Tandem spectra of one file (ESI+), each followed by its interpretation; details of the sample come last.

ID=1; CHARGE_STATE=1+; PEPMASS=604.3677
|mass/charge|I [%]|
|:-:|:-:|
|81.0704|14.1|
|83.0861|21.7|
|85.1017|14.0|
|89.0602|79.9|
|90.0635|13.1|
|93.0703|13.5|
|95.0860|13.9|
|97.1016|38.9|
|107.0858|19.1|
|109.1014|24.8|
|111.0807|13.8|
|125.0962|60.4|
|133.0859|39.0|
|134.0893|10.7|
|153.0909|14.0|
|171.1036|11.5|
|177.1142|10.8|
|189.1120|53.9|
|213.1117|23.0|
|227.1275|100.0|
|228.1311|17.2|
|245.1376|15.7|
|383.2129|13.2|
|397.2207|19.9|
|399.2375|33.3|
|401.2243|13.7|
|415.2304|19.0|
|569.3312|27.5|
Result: Tentative composition C30H54NO11+. Elutes at 5.0 min.
Peaks: m/z 81.0704 C6H9+ | m/z 83.0861 C6H11+ | m/z 85.1017 C6H13+ | m/z 89.0602 C4H9O2+ | m/z 93.0703 C7H9+ | m/z 95.0860 C7H11+ | m/z 97.1016 C7H13+ | m/z 107.0858 C8H11+ | m/z 109.1014 C8H13+ | m/z 111.0807 C7H11O+ | m/z 133.0859 C6H13O3+ | m/z 153.0909 C9H13O2+ | m/z 171.1036 C12H13N+• | m/z 177.1142 C11H15NO+• | m/z 189.1120 C9H17O4+ | m/z 213.1117 C11H17O4+ | m/z 227.1275 C12H19O4+ | m/z 245.1376 C12H21O5+ | m/z 397.2207 C21H33O7+ | m/z 399.2375 C21H35O7+ | m/z 569.3312 C30H49O10+

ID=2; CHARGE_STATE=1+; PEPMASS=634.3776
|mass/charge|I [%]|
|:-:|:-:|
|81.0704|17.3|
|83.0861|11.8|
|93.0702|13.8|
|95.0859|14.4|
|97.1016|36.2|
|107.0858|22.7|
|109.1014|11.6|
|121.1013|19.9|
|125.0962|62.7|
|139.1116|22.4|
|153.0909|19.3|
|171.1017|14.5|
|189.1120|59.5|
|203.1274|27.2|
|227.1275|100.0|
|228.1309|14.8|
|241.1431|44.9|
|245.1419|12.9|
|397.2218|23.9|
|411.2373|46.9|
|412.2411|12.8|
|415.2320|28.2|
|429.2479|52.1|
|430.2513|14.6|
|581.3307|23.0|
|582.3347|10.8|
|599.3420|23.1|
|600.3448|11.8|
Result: Tentative composition C31H56NO12+. Elutes at 5.0 min.
Peaks: m/z 81.0704 C6H9+ | m/z 83.0861 C6H11+ | m/z 93.0702 C7H9+ | m/z 95.0859 C7H11+ | m/z 97.1016 C7H13+ | m/z 107.0858 C8H11+ | m/z 109.1014 C8H13+ | m/z 121.1013 C9H13+ | m/z 139.1116 C9H15O+ | m/z 153.0909 C9H13O2+ | m/z 171.1017 C9H15O3+ | m/z 189.1120 C9H17O4+ | m/z 203.1274 C10H19O4+ | m/z 227.1275 C12H19O4+ | m/z 241.1431 C13H21O4+ | m/z 245.1419 C15H19NO2+• | m/z 397.2218 C21H33O7+ | m/z 411.2373 C22H35O7+ | m/z 415.2320 C21H35O8+ | m/z 429.2479 C22H37O8+ | m/z 581.3307 C31H49O10+ | m/z 599.3420 C31H51O11+

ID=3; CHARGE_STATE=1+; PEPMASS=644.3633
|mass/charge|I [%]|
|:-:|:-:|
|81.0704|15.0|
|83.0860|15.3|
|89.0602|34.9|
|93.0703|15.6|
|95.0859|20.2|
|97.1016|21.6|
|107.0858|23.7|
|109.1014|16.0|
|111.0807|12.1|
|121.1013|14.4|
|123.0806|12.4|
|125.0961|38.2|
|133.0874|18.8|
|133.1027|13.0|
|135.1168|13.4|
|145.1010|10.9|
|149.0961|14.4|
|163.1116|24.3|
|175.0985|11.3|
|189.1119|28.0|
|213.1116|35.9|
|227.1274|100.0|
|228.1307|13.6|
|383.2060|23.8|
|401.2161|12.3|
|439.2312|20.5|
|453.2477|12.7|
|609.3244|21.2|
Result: Ranked ion formulas (unconfirmed): C32H54NO12+, score 0.66. Top candidate: [M+NH4]+ of C32H50O12. Under C32H54NO12+: fragment formulas: 609.3244 C32H49O11+, 453.2477 C24H37O8+, 439.2312 C23H35O8+, 401.2161 C20H33O8+, 383.2060 C20H31O7+, 227.1274 C12H19O4+, 213.1116 C11H17O4+, 189.1119 C9H17O4+, 163.1116 C11H15O+, 149.0961 C10H13O+, 145.1010 C11H13+, 135.1168 C10H15+, 121.1013 C9H13+, 111.0807 C7H11O+, 109.1014 C8H13+, 107.0858 C8H11+, 97.1016 C7H13+, 95.0859 C7H11+, 93.0703 C7H9+, 89.0602 C4H9O2+, 83.0860 C6H11+, 81.0704 C6H9+. Elutes at 5.0 min.

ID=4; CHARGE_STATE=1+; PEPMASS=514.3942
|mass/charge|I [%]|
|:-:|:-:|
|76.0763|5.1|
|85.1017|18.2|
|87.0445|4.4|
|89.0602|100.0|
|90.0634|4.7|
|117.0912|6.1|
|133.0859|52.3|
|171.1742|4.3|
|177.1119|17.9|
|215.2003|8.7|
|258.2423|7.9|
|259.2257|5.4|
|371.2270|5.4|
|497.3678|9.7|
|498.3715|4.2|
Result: Tentatively CCCCCCCCCOCCOCCOCCOCCOCCOCCOCCOCCO (C25H52O9, [M+NH4]+). Class: Organooxygen compounds. Elutes at 5.1 min.
Candidates for C25H52O9 [M+NH4]+, with the chance of each: CCCCCCCCCOCCOCCOCCOCCOCCOCCOCCOCCO: 64% | something else: 36%
Peaks: m/z 85.1017 C6H13+ | m/z 87.0445 C4H7O2+ | m/z 89.0602 C4H9O2+ | m/z 117.0912 C6H13O2+ | m/z 133.0859 C6H13O3+ | m/z 171.1742 C11H23O+ | m/z 177.1119 C8H17O4+ | m/z 215.2003 C13H27O2+ | m/z 258.2423 C15H32NO2+ | m/z 259.2257 C15H31O3+ | m/z 371.2270 C16H35O9+ | m/z 497.3678 C25H53O9+

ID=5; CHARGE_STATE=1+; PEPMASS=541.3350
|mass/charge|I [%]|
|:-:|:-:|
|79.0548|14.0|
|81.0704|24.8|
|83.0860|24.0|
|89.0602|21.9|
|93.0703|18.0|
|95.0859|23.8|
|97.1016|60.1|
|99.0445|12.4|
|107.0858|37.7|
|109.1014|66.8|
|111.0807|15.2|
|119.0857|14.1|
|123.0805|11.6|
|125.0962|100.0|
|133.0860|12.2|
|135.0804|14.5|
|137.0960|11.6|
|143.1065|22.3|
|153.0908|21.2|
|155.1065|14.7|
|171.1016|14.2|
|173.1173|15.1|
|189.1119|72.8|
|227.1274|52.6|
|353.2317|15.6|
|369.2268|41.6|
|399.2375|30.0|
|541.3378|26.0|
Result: Tentative composition C27H50NaO9+. The call may need more than this one scan. Elutes at 5.0 min.
Candidates for C27H50O9 [M+Na]+, with the chance of each: CCCCCCCCC(CC(=O)O)OC(=O)CC(CCCCCCC)OC1OC(C)C(O)C(O)C1O (in silico): 8% | CCCCCCCC(CC(=O)OC)OC(=O)CC(CCCCCCC)OC1OC(C)C(O)C(O)C1O (in silico): 3% | something else: 89%
Peaks: m/z 79.0548 C6H7+ | m/z 81.0704 C6H9+ | m/z 83.0860 C6H11+ | m/z 89.0602 C4H9O2+ | m/z 93.0703 C7H9+ | m/z 95.0859 C7H11+ | m/z 97.1016 C7H13+ | m/z 99.0445 C5H7O2+ | m/z 107.0858 C8H11+ | m/z 109.1014 C8H13+ | m/z 111.0807 C7H11O+ | m/z 119.0857 C9H11+ | m/z 133.0860 C6H13O3+ | m/z 137.0960 C9H13O+ | m/z 143.1065 C8H15O2+ | m/z 153.0908 C9H13O2+ | m/z 155.1065 C9H15O2+ | m/z 171.1016 C9H15O3+ | m/z 173.1173 C9H17O3+ | m/z 189.1119 C9H17O4+ | m/z 227.1274 C12H19O4+ | m/z 353.2317 C20H33O5+ | m/z 369.2268 C20H33O6+ | m/z 399.2375 C21H35O7+ | m/z 541.3378 C27H50NaO9+ precursor

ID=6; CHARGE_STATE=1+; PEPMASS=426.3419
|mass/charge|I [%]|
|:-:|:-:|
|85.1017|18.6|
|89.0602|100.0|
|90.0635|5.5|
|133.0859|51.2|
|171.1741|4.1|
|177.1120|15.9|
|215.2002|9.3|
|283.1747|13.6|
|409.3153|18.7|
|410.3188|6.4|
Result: Tentatively CCCCCCCCCOCCOCCOCCOCCOCCOCCO (C21H44O7, [M+NH4]+). Class: Organooxygen compounds. Elutes at 5.1 min.
Candidates for C21H44O7 [M+NH4]+, with the chance of each: CCCCCCCCCOCCOCCOCCOCCOCCOCCO: 66% | something else: 34%
Peaks: m/z 85.1017 C6H13+ | m/z 89.0602 C4H9O2+ | m/z 133.0859 C6H13O3+ | m/z 171.1741 C11H23O+ | m/z 177.1120 C8H17O4+ | m/z 215.2002 C13H27O2+ | m/z 283.1747 C12H27O7+ | m/z 409.3153 C21H45O7+

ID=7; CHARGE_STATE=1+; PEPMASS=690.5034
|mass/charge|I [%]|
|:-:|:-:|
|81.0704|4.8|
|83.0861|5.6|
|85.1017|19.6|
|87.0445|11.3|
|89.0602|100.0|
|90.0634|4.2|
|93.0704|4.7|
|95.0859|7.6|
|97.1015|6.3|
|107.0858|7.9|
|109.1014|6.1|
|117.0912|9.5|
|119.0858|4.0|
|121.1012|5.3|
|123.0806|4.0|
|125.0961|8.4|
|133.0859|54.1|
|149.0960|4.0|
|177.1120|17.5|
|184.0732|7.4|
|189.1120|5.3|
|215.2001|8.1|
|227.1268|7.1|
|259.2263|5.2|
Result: Low-mass fragments fit 133.0859 C6H13O3+, 121.1012 C9H13+, 117.0912 C6H13O2+, 109.1014 C8H13+, 107.0858 C8H11+, 97.1015 C7H13+, 95.0859 C7H11+, 89.0602 C4H9O2+, 87.0445 C4H7O2+, 85.1017 C6H13+, 83.0861 C6H11+. Possible markers: 133.0859 (polyethylene glycol unit), 89.0602 (polyethylene glycol unit). Ranked ion formulas (unconfirmed): C37H73NO8P+, score 0.34. Elutes at 5.1 min.

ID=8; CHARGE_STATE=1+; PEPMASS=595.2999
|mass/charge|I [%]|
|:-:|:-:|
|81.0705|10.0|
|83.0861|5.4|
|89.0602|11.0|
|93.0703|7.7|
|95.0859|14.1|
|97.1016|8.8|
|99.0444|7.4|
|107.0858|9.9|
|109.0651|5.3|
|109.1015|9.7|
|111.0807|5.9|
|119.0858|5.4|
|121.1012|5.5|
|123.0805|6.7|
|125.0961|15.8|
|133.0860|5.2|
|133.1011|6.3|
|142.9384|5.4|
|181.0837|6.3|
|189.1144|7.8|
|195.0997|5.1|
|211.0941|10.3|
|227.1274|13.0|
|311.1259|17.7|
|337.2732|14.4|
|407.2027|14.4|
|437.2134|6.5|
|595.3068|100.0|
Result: Low-mass fragments fit 133.1011 C10H13+, 133.0860 C6H13O3+, 121.1012 C9H13+, 119.0858 C9H11+, 111.0807 C7H11O+, 109.1015 C8H13+, 109.0651 C7H9O+, 107.0858 C8H11+, 99.0444 C5H7O2+, 97.1016 C7H13+, 95.0859 C7H11+, 93.0703 C7H9+, 89.0602 C4H9O2+, 83.0861 C6H11+, 81.0705 C6H9+. Possible markers: 133.0860 (polyethylene glycol unit), 89.0602 (polyethylene glycol unit). Elutes at 5.0 min.

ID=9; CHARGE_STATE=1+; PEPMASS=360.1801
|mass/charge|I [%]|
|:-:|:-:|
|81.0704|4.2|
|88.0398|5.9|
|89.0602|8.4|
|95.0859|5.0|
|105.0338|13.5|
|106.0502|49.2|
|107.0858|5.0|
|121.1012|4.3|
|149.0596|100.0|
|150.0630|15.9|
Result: Tentative composition C20H26NO5+. A better scan would help confirm this. Elutes at 5.1 min.
Peaks: m/z 81.0704 C6H9+ | m/z 95.0859 C7H11+ | m/z 105.0338 C7H5O+ | m/z 107.0858 C8H11+ | m/z 121.1012 C9H13+ | m/z 149.0596 C9H9O2+

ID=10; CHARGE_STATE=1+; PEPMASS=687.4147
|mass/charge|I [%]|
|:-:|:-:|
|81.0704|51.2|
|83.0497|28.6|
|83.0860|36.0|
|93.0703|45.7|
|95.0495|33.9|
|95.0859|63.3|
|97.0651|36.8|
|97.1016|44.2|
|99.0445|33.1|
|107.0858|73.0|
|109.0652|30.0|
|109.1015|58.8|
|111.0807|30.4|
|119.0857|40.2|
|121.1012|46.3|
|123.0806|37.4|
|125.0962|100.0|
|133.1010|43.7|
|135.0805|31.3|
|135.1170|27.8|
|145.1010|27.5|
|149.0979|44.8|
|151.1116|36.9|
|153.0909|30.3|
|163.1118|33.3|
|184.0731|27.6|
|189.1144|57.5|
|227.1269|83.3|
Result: Low-mass fragments fit 163.1118 C11H15O+, 151.1116 C10H15O+, 145.1010 C11H13+, 135.1170 C10H15+, 133.1010 C10H13+, 121.1012 C9H13+, 119.0857 C9H11+, 111.0807 C7H11O+, 109.1015 C8H13+, 109.0652 C7H9O+, 107.0858 C8H11+, 99.0445 C5H7O2+, 97.1016 C7H13+, 97.0651 C6H9O+, 95.0859 C7H11+, 95.0495 C6H7O+, 93.0703 C7H9+, 83.0860 C6H11+, 83.0497 C5H7O+, 81.0704 C6H9+. Ranked ion formulas (unconfirmed): C45H55N2O4+, score 0.11. Elutes at 5.0 min.

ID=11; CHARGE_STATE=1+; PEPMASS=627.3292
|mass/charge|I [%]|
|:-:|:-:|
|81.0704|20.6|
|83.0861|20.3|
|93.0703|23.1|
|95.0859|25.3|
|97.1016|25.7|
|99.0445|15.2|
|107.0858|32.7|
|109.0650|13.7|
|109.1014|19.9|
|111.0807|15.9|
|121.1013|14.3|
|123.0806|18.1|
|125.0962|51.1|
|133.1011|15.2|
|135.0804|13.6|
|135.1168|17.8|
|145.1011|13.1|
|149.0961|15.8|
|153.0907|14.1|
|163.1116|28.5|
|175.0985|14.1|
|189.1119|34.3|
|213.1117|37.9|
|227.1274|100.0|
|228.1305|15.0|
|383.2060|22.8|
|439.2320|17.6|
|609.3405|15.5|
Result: Low-mass fragments fit 163.1116 C11H15O+, 149.0961 C10H13O+, 145.1011 C11H13+, 135.1168 C10H15+, 133.1011 C10H13+, 121.1013 C9H13+, 111.0807 C7H11O+, 109.1014 C8H13+, 109.0650 C7H9O+, 107.0858 C8H11+, 99.0445 C5H7O2+, 97.1016 C7H13+, 95.0859 C7H11+, 93.0703 C7H9+, 83.0861 C6H11+, 81.0704 C6H9+. Ranked ion formulas (unconfirmed): C32H52O10P+, score 0.23. Elutes at 5.0 min.

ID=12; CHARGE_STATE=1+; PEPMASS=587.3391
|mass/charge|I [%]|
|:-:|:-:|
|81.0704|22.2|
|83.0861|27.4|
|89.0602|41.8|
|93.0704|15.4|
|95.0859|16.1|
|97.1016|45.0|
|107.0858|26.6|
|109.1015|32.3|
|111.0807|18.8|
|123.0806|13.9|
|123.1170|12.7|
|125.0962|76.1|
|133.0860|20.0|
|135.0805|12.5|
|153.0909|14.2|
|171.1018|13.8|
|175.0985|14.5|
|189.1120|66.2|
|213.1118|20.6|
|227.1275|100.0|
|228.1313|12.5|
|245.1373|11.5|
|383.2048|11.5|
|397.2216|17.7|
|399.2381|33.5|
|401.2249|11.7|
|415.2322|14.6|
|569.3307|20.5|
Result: Tentative composition C30H51O11+. Elutes at 5.0 min.
Peaks: m/z 81.0704 C6H9+ | m/z 83.0861 C6H11+ | m/z 89.0602 C4H9O2+ | m/z 93.0704 C7H9+ | m/z 95.0859 C7H11+ | m/z 97.1016 C7H13+ | m/z 107.0858 C8H11+ | m/z 109.1015 C8H13+ | m/z 111.0807 C7H11O+ | m/z 123.1170 C9H15+ | m/z 133.0860 C6H13O3+ | m/z 153.0909 C9H13O2+ | m/z 171.1018 C9H15O3+ | m/z 189.1120 C9H17O4+ | m/z 213.1118 C11H17O4+ | m/z 227.1275 C12H19O4+ | m/z 245.1373 C12H21O5+ | m/z 383.2048 C20H31O7+ | m/z 397.2216 C21H33O7+ | m/z 399.2381 C21H35O7+ | m/z 415.2322 C21H35O8+ | m/z 569.3307 C30H49O10+

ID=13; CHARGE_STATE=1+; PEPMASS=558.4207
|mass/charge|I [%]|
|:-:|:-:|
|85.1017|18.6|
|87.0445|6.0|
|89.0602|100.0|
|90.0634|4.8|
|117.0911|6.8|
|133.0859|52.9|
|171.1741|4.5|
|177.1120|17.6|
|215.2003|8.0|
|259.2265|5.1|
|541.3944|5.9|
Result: Tentatively CCCCCCCCCOCCOCCOCCOCCOCCOCCOCCOCCOCCO (C27H56O10, [M+NH4]+). Class: Organooxygen compounds. Elutes at 5.0 min.
Candidates for C27H56O10 [M+NH4]+, with the chance of each: CCCCCCCCCOCCOCCOCCOCCOCCOCCOCCOCCOCCO: 70% | something else: 30%
Peaks: m/z 85.1017 C6H13+ | m/z 87.0445 C4H7O2+ | m/z 89.0602 C4H9O2+ | m/z 117.0911 C6H13O2+ | m/z 133.0859 C6H13O3+ | m/z 171.1741 C11H23O+ | m/z 177.1120 C8H17O4+ | m/z 215.2003 C13H27O2+ | m/z 259.2265 C15H31O3+ | m/z 541.3944 C27H57O10+

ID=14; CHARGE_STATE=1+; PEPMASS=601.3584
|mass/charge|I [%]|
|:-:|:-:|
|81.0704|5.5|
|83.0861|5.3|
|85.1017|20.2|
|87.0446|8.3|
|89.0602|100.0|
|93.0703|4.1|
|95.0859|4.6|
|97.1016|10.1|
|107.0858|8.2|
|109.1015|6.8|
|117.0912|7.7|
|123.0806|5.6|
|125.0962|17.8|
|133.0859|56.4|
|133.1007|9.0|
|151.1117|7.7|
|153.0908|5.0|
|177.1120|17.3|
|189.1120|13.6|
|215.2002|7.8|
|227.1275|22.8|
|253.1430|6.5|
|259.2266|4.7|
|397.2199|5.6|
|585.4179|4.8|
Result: Tentative composition C31H53O11+. This ion alone may not settle the call. Elutes at 5.0 min.
Peaks: m/z 81.0704 C6H9+ | m/z 83.0861 C6H11+ | m/z 85.1017 C6H13+ | m/z 87.0446 C4H7O2+ | m/z 89.0602 C4H9O2+ | m/z 93.0703 C7H9+ | m/z 95.0859 C7H11+ | m/z 97.1016 C7H13+ | m/z 107.0858 C8H11+ | m/z 109.1015 C8H13+ | m/z 117.0912 C6H13O2+ | m/z 133.0859 C6H13O3+ | m/z 133.1007 C10H13+ | m/z 151.1117 C10H15O+ | m/z 153.0908 C9H13O2+ | m/z 177.1120 C8H17O4+ | m/z 189.1120 C9H17O4+ | m/z 215.2002 C13H27O2+ | m/z 227.1275 C12H19O4+ | m/z 253.1430 C14H21O4+ | m/z 259.2266 C15H31O3+

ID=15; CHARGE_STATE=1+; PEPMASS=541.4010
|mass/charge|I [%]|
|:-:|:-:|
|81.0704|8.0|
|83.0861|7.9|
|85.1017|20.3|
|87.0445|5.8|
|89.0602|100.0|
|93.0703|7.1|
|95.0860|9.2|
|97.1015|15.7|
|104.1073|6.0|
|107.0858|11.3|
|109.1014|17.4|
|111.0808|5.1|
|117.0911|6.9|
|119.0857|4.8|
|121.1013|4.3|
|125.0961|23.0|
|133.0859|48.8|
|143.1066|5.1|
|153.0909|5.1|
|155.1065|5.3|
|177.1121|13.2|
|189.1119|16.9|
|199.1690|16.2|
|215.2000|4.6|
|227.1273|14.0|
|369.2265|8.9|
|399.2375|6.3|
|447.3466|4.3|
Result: Low-mass fragments fit 155.1065 C9H15O2+, 143.1066 C8H15O2+, 133.0859 C6H13O3+, 117.0911 C6H13O2+, 111.0808 C7H11O+, 109.1014 C8H13+, 107.0858 C8H11+, 104.1073 C5H14NO+, 97.1015 C7H13+, 95.0860 C7H11+, 93.0703 C7H9+, 89.0602 C4H9O2+, 87.0445 C4H7O2+, 85.1017 C6H13+, 83.0861 C6H11+, 81.0704 C6H9+. Possible markers: 133.0859 (polyethylene glycol unit), 89.0602 (polyethylene glycol unit). Elutes at 5.1 min.

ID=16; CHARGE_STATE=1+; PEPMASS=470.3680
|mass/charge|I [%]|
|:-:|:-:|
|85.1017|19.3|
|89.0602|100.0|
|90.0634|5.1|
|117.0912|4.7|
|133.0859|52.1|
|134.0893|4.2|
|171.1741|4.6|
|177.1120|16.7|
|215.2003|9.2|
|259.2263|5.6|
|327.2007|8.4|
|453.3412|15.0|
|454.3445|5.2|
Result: Tentatively CCCCCCCCCOCCOCCOCCOCCOCCOCCOCCO (C23H48O8, [M+NH4]+). Class: Organooxygen compounds. Elutes at 5.1 min.
Candidates for C23H48O8 [M+NH4]+, with the chance of each: CCCCCCCCCOCCOCCOCCOCCOCCOCCOCCO: 62% | something else: 38%
Peaks: m/z 85.1017 C6H13+ | m/z 89.0602 C4H9O2+ | m/z 117.0912 C6H13O2+ | m/z 133.0859 C6H13O3+ | m/z 171.1741 C11H23O+ | m/z 177.1120 C8H17O4+ | m/z 215.2003 C13H27O2+ | m/z 327.2007 C14H31O8+ | m/z 453.3412 C23H49O8+

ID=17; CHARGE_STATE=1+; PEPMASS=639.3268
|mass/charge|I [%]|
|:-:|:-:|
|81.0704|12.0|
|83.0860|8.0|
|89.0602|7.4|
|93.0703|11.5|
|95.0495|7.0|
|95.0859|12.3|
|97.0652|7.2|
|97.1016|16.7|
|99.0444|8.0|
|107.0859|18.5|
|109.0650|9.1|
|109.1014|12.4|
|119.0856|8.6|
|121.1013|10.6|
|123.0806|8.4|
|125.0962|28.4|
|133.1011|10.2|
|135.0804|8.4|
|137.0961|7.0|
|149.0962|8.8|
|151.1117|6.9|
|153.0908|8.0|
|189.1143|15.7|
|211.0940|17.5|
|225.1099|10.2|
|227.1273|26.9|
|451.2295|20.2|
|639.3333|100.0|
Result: Low-mass fragments fit 151.1117 C10H15O+, 149.0962 C10H13O+, 137.0961 C9H13O+, 133.1011 C10H13+, 121.1013 C9H13+, 119.0856 C9H11+, 109.1014 C8H13+, 109.0650 C7H9O+, 107.0859 C8H11+, 99.0444 C5H7O2+, 97.1016 C7H13+, 97.0652 C6H9O+, 95.0859 C7H11+, 95.0495 C6H7O+, 93.0703 C7H9+, 89.0602 C4H9O2+, 83.0860 C6H11+, 81.0704 C6H9+. Possible markers: 89.0602 (polyethylene glycol unit). Elutes at 5.0 min.

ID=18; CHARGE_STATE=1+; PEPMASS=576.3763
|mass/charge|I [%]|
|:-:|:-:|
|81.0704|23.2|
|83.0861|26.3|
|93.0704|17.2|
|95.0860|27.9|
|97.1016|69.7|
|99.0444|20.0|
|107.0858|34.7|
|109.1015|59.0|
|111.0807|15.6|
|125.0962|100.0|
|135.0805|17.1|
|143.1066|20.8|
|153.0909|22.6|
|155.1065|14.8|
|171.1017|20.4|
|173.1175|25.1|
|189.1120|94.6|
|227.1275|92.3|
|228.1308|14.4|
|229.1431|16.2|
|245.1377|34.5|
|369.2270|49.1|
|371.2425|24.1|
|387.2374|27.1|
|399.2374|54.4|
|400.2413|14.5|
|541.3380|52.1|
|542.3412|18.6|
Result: Tentative composition C29H54NO10+. Elutes at 5.0 min.
Peaks: m/z 81.0704 C6H9+ | m/z 83.0861 C6H11+ | m/z 93.0704 C7H9+ | m/z 95.0860 C7H11+ | m/z 97.1016 C7H13+ | m/z 99.0444 C5H7O2+ | m/z 107.0858 C8H11+ | m/z 109.1015 C8H13+ | m/z 111.0807 C7H11O+ | m/z 143.1066 C8H15O2+ | m/z 153.0909 C9H13O2+ | m/z 155.1065 C9H15O2+ | m/z 171.1017 C9H15O3+ | m/z 173.1175 C9H17O3+ | m/z 189.1120 C9H17O4+ | m/z 227.1275 C12H19O4+ | m/z 229.1431 C12H21O4+ | m/z 245.1377 C12H21O5+ | m/z 369.2270 C20H33O6+ | m/z 371.2425 C20H35O6+ | m/z 387.2374 C20H35O7+ | m/z 399.2374 C21H35O7+ | m/z 541.3380 C29H49O9+

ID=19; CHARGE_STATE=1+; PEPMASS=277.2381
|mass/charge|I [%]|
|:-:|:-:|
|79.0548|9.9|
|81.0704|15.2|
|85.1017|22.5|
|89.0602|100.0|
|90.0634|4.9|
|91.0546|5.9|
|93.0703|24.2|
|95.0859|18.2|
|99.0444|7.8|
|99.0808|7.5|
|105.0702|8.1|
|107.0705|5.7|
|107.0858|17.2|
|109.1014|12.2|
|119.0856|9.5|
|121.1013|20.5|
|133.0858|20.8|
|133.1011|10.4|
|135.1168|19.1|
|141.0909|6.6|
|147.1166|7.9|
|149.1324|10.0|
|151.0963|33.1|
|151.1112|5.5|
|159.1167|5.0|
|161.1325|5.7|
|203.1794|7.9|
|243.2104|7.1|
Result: Tentatively 2-[2-(2-nonoxyethoxy)ethoxy]ethanol, CCCCCCCCCOCCOCCOCCO (C15H32O4, [M+H]+). A better scan would help confirm this. Elutes at 5.1 min.
Candidates for C15H32O4 [M+H]+, with the chance of each: 2-[2-(2-nonoxyethoxy)ethoxy]ethanol, CCCCCCCCCOCCOCCOCCO: 56% | something else: 44%
Peaks: m/z 79.0548 C6H7+ | m/z 81.0704 C6H9+ | m/z 85.1017 C6H13+ | m/z 91.0546 C7H7+ | m/z 93.0703 C7H9+ | m/z 95.0859 C7H11+ | m/z 99.0444 C5H7O2+ | m/z 99.0808 C6H11O+ | m/z 105.0702 C8H9+ | m/z 107.0705 C4H11O3+ | m/z 107.0858 C8H11+ | m/z 109.1014 C8H13+ | m/z 119.0856 C9H11+ | m/z 121.1013 C9H13+ | m/z 133.1011 C10H13+ | m/z 135.1168 C10H15+ | m/z 141.0909 C8H13O2+ | m/z 147.1166 C11H15+ | m/z 149.1324 C11H17+ | m/z 151.0963 C6H15O4+ | m/z 151.1112 C10H15O+ | m/z 161.1325 C12H17+

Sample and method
Listed for the study as a whole: Homo sapiens, environmental samples
Acquired on: Orbitrap (Q-Exactive)
Preparation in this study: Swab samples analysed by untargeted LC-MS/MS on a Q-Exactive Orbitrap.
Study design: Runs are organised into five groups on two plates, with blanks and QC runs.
Sample: material: swab
Repository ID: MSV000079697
